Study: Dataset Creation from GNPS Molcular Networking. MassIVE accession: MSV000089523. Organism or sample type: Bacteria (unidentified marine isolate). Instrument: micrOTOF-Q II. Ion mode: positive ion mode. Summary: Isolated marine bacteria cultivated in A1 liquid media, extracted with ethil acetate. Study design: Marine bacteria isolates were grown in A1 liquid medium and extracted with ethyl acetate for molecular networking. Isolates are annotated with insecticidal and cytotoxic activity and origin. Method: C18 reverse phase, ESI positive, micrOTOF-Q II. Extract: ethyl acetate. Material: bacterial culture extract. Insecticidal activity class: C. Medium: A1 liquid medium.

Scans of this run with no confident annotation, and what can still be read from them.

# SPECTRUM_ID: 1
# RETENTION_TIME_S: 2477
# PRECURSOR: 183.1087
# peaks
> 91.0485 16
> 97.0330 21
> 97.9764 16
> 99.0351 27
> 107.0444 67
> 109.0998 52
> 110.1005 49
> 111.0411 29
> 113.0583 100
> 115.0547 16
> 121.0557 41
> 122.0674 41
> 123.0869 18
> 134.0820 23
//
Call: Mass differences fit C2H4O2 to 123.0869.

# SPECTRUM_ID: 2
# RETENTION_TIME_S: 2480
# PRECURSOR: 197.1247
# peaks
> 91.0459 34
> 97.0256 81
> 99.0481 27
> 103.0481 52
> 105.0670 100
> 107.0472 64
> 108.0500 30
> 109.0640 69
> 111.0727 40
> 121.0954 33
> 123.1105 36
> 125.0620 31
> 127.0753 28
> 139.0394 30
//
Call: Small ions: 121.0954 C4H13N2O2+.

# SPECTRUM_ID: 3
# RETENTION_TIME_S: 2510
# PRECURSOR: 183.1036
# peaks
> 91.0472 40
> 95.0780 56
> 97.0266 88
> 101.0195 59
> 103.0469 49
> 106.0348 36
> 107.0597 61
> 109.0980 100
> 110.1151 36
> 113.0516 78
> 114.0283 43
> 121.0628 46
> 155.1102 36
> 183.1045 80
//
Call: No annotation.

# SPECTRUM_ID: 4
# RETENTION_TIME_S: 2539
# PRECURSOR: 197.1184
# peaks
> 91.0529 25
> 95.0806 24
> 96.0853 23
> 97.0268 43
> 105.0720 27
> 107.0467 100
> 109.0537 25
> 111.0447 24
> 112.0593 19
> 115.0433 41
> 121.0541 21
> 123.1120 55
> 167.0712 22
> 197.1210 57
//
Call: Small ions: 111.0447 C6H7O2+.

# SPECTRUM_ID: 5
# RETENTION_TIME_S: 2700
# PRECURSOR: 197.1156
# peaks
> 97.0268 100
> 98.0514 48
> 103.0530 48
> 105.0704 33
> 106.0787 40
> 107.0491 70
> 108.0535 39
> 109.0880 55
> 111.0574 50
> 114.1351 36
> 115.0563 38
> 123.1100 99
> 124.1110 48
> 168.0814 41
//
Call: No confident match or formula.
